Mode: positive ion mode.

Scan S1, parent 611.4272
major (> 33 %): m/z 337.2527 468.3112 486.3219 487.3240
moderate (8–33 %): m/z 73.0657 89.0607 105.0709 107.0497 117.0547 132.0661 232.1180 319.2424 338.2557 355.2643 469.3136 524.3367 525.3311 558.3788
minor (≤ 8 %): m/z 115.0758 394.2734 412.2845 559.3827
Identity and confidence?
Small ions: 132.0661 C5H10NO3+, 117.0547 C5H9O3+, 105.0709 C8H9+, 89.0607 C4H9O2+, 73.0657 C4H9O+. RT = 738 s

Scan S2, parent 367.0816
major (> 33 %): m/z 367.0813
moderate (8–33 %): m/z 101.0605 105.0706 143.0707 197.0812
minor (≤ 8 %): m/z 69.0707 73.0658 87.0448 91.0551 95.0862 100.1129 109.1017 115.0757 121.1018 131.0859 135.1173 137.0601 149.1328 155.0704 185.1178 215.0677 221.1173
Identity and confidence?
Small ions: 149.1328 C11H17+, 135.1173 C10H15+, 131.0859 C10H11+, 121.1018 C9H13+, 109.1017 C8H13+, 105.0706 C8H9+, 101.0605 C5H9O2+, 100.1129 C6H14N+, 95.0862 C7H11+, 91.0551 C7H7+, 87.0448 C4H7O2+, 73.0658 C4H9O+, 69.0707 C5H9+. RT = 739 s

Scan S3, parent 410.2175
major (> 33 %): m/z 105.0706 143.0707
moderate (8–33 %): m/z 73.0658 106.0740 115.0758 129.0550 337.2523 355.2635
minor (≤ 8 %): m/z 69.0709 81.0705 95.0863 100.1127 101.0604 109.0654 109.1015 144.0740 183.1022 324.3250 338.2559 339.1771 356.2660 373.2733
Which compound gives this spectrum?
Small ions: 105.0706 C8H9+, 101.0604 C5H9O2+, 100.1127 C6H14N+, 73.0658 C4H9O+. Ranked ion formulas (unconfirmed): C21H32NO7+ 0.32. RT = 739 s

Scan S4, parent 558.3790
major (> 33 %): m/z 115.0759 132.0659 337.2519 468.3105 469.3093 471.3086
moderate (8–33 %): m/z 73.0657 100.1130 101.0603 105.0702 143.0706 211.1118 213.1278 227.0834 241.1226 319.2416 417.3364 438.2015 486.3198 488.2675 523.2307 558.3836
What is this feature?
Small ions: 132.0659 C5H10NO3+, 105.0702 C8H9+, 100.1130 C6H14N+, 73.0657 C4H9O+. RT = 739 s

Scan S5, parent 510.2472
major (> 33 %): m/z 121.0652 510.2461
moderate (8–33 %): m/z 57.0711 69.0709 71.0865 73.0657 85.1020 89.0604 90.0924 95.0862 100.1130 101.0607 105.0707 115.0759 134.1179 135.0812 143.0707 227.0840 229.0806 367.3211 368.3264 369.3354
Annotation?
Small ions: 134.1179 C6H16NO2+, 105.0707 C8H9+, 101.0607 C5H9O2+, 100.1130 C6H14N+, 95.0862 C7H11+, 90.0924 C4H12NO+, 89.0604 C4H9O2+, 85.1020 C6H13+, 73.0657 C4H9O+, 71.0865 C5H11+, 69.0709 C5H9+, 57.0711 C4H9+. Often a marker: 89.0604 (polyethylene glycol unit); isomers are possible. RT = 740 s

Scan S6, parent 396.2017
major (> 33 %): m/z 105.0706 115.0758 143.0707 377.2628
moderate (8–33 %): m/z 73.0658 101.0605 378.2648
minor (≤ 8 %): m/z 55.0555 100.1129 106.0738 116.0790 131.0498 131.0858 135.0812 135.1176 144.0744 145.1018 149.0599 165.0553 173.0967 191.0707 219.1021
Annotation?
Ion formula probably C20H30NO7+. Confidence 0.65. RT = 740 s.
Annotated peaks: 219.1021 = C13H15O3+ (loss of C7H15NO4); 149.0599 = C9H9O2+; 131.0858 = C10H11+; 115.0758 = C6H11O2+; 105.0706 = C8H9+; 101.0605 = C5H9O2+; 73.0658 = C4H9O+

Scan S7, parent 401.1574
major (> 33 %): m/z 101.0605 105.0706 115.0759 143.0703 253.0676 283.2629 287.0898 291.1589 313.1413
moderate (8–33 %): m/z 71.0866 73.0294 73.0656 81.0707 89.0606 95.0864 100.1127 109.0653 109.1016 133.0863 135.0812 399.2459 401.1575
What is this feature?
Small ions: 135.0812 C9H11O+, 109.1016 C8H13+, 105.0706 C8H9+, 101.0605 C5H9O2+, 100.1127 C6H14N+, 95.0864 C7H11+, 89.0606 C4H9O2+, 81.0707 C6H9+, 73.0656 C4H9O+, 73.0294 C3H5O2+, 71.0866 C5H11+. Often a marker: 89.0606 (polyethylene glycol unit); isomers are possible. RT = 741 s

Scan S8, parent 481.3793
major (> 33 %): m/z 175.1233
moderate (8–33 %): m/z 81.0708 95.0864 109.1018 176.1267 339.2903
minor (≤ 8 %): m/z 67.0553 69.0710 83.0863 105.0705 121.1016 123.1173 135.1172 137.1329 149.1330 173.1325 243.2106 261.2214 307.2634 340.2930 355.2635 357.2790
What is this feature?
Small ions: 137.1329 C10H17+, 123.1173 C9H15+, 109.1018 C8H13+, 105.0705 C8H9+, 95.0864 C7H11+, 81.0708 C6H9+, 67.0553 C5H7+. Ranked ion formulas (unconfirmed): C31H49N2O2+ 0.40. RT = 741 s

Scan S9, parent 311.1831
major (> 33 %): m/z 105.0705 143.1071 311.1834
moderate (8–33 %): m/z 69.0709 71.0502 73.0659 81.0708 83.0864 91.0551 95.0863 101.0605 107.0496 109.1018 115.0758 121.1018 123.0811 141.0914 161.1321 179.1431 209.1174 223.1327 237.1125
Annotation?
Losses from the precursor: C5H8O4 to 179.1431. Small ions: 121.1018 C9H13+, 109.1018 C8H13+, 105.0705 C8H9+, 101.0605 C5H9O2+, 95.0863 C7H11+, 91.0551 C7H7+, 83.0864 C6H11+, 81.0708 C6H9+, 73.0659 C4H9O+, 71.0502 C4H7O+, 69.0709 C5H9+. Often a marker: 91.0551 (benzyl or tropylium); isomers are possible. Ranked ion formulas (unconfirmed): C17H27O5+ 0.43. RT = 741 s

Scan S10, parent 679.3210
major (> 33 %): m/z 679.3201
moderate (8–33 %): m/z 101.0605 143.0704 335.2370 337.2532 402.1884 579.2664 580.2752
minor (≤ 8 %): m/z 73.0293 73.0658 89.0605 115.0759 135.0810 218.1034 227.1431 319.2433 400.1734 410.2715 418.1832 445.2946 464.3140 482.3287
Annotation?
Small ions: 101.0605 C5H9O2+, 89.0605 C4H9O2+, 73.0658 C4H9O+, 73.0293 C3H5O2+. Often a marker: 89.0605 (polyethylene glycol unit); isomers are possible. RT = 742 s

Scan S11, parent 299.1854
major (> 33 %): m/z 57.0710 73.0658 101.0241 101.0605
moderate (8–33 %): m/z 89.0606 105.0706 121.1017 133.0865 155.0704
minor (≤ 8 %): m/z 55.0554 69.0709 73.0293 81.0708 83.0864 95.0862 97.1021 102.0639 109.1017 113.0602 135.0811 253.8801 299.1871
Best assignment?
Ion formula probably C16H27O5+. Confidence 0.72. RT = 742 s.
Annotated peaks: 299.1871 = C16H27O5+ (precursor); 155.0704 = C8H11O3+ (loss of C8H16O2); 133.0865 = C6H13O3+ (loss of C10H14O2); 121.1017 = C9H13+ (loss of C7H14O5); 113.0602 = C6H9O2+ (loss of C10H18O3); 109.1017 = C8H13+ (loss of C8H14O5); 105.0706 = C8H9+ (loss of C8H18O5); 101.0605 = C5H9O2+ (loss of C11H18O3); 101.0241 = C4H5O3+ (loss of C12H22O2); 97.1021 = C7H13+; 95.0862 = C7H11+; 89.0606 = C4H9O2+; 83.0864 = C6H11+; 81.0708 = C6H9+; 73.0658 = C4H9O+; 73.0293 = C3H5O2+; 69.0709 = C5H9+; 57.0710 = C4H9+; 55.0554 = C4H7+

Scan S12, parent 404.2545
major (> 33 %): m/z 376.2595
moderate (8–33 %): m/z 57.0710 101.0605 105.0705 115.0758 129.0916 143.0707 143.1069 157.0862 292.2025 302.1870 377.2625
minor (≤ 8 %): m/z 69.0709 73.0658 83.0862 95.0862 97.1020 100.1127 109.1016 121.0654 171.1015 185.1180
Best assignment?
Ion formula probably C22H34N3O4+. A better scan would help confirm this. Confidence 0.80. RT = 743 s.
Annotated peaks: 376.2595 = C21H34N3O3+ (loss of CO); 302.1870 = C17H24N3O2+ (loss of C5H10O2); 292.2025 = C16H26N3O2+ (loss of C6H8O2); 157.0862 = C8H13O3+; 143.1069 = C8H15O2+; 129.0916 = C7H13O2+; 121.0654 = C8H9O+; 115.0758 = C6H11O2+; 105.0705 = C8H9+; 101.0605 = C5H9O2+; 73.0658 = C4H9O+; 69.0709 = C5H9+; 57.0710 = C4H9+

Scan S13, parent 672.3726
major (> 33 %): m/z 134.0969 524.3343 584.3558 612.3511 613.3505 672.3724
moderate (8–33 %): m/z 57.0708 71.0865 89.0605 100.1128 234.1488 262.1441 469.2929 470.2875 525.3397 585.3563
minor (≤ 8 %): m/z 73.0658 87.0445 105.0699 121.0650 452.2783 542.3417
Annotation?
Ion C35H55NNaO10+, likely [M+Na]+ of C35H55NO10; structure open. This ion alone may not settle the call. Confidence 0.74. RT = 743 s.
Annotated peaks: 672.3724 = C35H55NNaO10+ (precursor); 612.3511 = C33H51NNaO8+ (loss of C2H4O2); 470.2875 = C26H41NNaO5+; 469.2929 = C27H42NaO5+; 452.2783 = C26H39NNaO4+; 262.1441 = C15H20NO3+; 134.0969 = C9H12N+; 121.0650 = C8H9O+; 105.0699 = C8H9+; 100.1128 = C6H14N+; 87.0445 = C4H7O2+; 73.0658 = C4H9O+; 71.0865 = C5H11+; 57.0708 = C4H9+

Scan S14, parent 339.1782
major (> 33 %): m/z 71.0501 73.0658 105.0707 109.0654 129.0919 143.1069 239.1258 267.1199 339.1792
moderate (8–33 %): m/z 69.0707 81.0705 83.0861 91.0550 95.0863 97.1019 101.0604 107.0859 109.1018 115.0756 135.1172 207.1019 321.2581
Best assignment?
Ion C16H28NaO6+, likely [M+Na]+ of C16H28O6; structure open. Confidence 0.80. RT = 743 s.
Annotated peaks: 339.1792 = C16H28NaO6+ (precursor); 267.1199 = C12H20NaO5+ (loss of C4H8O); 239.1258 = C11H20NaO4+ (loss of C5H8O2); 143.1069 = C8H15O2+ (loss of C8H13NaO4); 135.1172 = C10H15+; 129.0919 = C7H13O2+; 115.0756 = C6H11O2+; 109.1018 = C8H13+; 109.0654 = C7H9O+; 107.0859 = C8H11+; 105.0707 = C8H9+; 101.0604 = C5H9O2+; 97.1019 = C7H13+; 95.0863 = C7H11+; 91.0550 = C7H7+; 83.0861 = C6H11+; 81.0705 = C6H9+; 73.0658 = C4H9O+; 71.0501 = C4H7O+; 69.0707 = C5H9+

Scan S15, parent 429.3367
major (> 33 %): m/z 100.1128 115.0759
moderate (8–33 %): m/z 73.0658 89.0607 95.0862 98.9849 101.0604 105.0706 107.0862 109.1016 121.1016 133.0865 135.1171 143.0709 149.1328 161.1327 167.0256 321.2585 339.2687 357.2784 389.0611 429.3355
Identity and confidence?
Ion formula probably C28H45O3+. Confidence 0.56. RT = 745 s.
Annotated peaks: 429.3355 = C28H45O3+ (precursor); 357.2784 = C24H37O2+ (loss of C4H8O); 339.2687 = C24H35O+ (loss of C4H10O2); 161.1327 = C12H17+; 149.1328 = C11H17+; 135.1171 = C10H15+; 121.1016 = C9H13+; 115.0759 = C6H11O2+; 109.1016 = C8H13+; 107.0862 = C8H11+; 105.0706 = C8H9+; 101.0604 = C5H9O2+; 95.0862 = C7H11+; 73.0658 = C4H9O+

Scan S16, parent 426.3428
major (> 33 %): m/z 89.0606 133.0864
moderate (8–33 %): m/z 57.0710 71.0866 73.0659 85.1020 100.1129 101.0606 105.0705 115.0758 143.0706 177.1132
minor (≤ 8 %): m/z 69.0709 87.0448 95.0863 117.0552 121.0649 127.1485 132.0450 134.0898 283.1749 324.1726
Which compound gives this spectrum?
Small ions: 127.1485 C9H19+, 117.0552 C5H9O3+, 105.0705 C8H9+, 101.0606 C5H9O2+, 100.1129 C6H14N+, 95.0863 C7H11+, 89.0606 C4H9O2+, 85.1020 C6H13+, 73.0659 C4H9O+, 71.0866 C5H11+, 69.0709 C5H9+, 57.0710 C4H9+. Often a marker: 89.0606 (polyethylene glycol unit); isomers are possible. RT = 746 s

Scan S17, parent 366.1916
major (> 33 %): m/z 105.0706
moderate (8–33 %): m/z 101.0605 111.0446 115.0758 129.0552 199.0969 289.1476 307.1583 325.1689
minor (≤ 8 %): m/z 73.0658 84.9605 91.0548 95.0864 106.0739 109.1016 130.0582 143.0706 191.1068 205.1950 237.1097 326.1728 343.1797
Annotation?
Ion formula probably C19H28NO6+. Confidence 0.55. RT = 747 s.
Annotated peaks: 199.0969 = C10H15O4+ (loss of C9H13NO2); 129.0552 = C6H9O3+; 115.0758 = C6H11O2+; 111.0446 = C6H7O2+; 105.0706 = C8H9+; 101.0605 = C5H9O2+; 73.0658 = C4H9O+

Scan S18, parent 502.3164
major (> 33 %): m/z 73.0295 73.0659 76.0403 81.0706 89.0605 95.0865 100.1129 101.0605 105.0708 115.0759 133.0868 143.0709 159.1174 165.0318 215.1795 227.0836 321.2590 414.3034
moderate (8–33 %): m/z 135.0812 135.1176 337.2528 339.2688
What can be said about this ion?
Ion formula probably C29H44NO6+. This ion alone may not settle the call. Confidence 0.66. RT = 747 s.
Annotated peaks: 414.3034 = C26H40NO3+ (loss of C3H4O3); 339.2688 = C24H35O+ (loss of C5H9NO5); 337.2528 = C24H33O+ (loss of C5H11NO5); 321.2590 = C24H33+ (loss of C5H11NO6); 215.1795 = C16H23+; 159.1174 = C12H15+; 135.1176 = C10H15+; 135.0812 = C9H11O+; 115.0759 = C6H11O2+; 105.0708 = C8H9+; 101.0605 = C5H9O2+; 100.1129 = C6H14N+; 95.0865 = C7H11+; 81.0706 = C6H9+; 76.0403 = C2H6NO2+; 73.0659 = C4H9O+; 73.0295 = C3H5O2+

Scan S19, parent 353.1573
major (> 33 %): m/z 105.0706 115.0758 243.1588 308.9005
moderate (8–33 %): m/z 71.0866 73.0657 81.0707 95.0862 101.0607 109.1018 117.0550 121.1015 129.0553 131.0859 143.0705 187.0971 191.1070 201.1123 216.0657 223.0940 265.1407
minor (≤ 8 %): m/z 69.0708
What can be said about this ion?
Ion formula probably C16H26NaO7+. Confidence 0.51. RT = 747 s.
Annotated peaks: 265.1407 = C13H22NaO4+ (loss of C3H4O3); 223.0940 = C10H16NaO4+ (loss of C6H10O3); 201.1123 = C10H17O4+ (loss of C6H9NaO3); 191.1070 = C12H15O2+ (loss of C4H11NaO5); 187.0971 = C9H15O4+ (loss of C7H11NaO3); 131.0859 = C10H11+; 129.0553 = C6H9O3+; 121.1015 = C9H13+; 117.0550 = C5H9O3+; 115.0758 = C6H11O2+; 109.1018 = C8H13+; 105.0706 = C8H9+; 101.0607 = C5H9O2+; 95.0862 = C7H11+; 81.0707 = C6H9+; 73.0657 = C4H9O+; 71.0866 = C5H11+; 69.0708 = C5H9+

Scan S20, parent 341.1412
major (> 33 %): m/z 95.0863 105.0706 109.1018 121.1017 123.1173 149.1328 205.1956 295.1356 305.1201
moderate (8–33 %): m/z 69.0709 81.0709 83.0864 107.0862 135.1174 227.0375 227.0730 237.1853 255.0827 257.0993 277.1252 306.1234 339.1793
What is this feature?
Ion formula probably C17H25O5S+. Confidence 0.51. RT = 747 s.
Annotated peaks: 305.1201 = C17H21O3S+ (loss of 2 H2O); 295.1356 = C16H23O3S+ (loss of CH2O2); 277.1252 = C16H21O2S+ (loss of CH2O2 + H2O); 257.0993 = C16H17OS+ (loss of CH8O4); 237.1853 = C15H25O2+ (loss of C2O3S); 227.0375 = C10H11O4S+ (loss of C7H14O); 205.1956 = C15H25+ (loss of C2O5S); 149.1328 = C11H17+ (loss of C6H8O5S); 135.1174 = C10H15+; 123.1173 = C9H15+; 121.1017 = C9H13+; 109.1018 = C8H13+; 107.0862 = C8H11+; 105.0706 = C8H9+; 95.0863 = C7H11+; 83.0864 = C6H11+; 81.0709 = C6H9+; 69.0709 = C5H9+

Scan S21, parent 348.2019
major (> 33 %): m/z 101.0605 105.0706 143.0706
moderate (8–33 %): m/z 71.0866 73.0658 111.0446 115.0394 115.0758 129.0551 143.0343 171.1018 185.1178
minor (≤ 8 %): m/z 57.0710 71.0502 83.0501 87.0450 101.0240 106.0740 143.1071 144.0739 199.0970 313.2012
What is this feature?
Ion C16H30NO7+, likely [M+NH4]+ of C16H26O7; structure open. Confidence 0.85. RT = 748 s.
Annotated peaks: 199.0970 = C10H15O4+ (loss of C6H15NO3); 185.1178 = C10H17O3+ (loss of C6H13NO4); 171.1018 = C9H15O3+ (loss of C7H15NO4); 143.0343 = C6H7O4+; 129.0551 = C6H9O3+; 115.0758 = C6H11O2+; 115.0394 = C5H7O3+; 111.0446 = C6H7O2+; 105.0706 = C8H9+; 101.0605 = C5H9O2+; 101.0240 = C4H5O3+; 87.0450 = C4H7O2+; 73.0658 = C4H9O+; 71.0866 = C5H11+; 71.0502 = C4H7O+; 57.0710 = C4H9+

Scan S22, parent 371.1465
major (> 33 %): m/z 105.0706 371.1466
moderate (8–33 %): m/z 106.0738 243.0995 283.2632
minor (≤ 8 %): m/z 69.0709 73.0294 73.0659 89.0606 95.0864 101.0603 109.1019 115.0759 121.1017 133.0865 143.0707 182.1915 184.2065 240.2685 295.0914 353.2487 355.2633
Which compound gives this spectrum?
Small ions: 121.1017 C9H13+, 105.0706 C8H9+, 89.0606 C4H9O2+. RT = 748 s

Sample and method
Organism or sample type: Fusarium fujikuroi
Mass spectrometer: Q Exactive
Material: culture extract
Treatment: conditioned medium of R. solanacearum ΔrmyA mutant (no ralsolamycin)
Medium: high-nitrogen ICI medium (60 mM NH4NO3)
Study: Fusarium
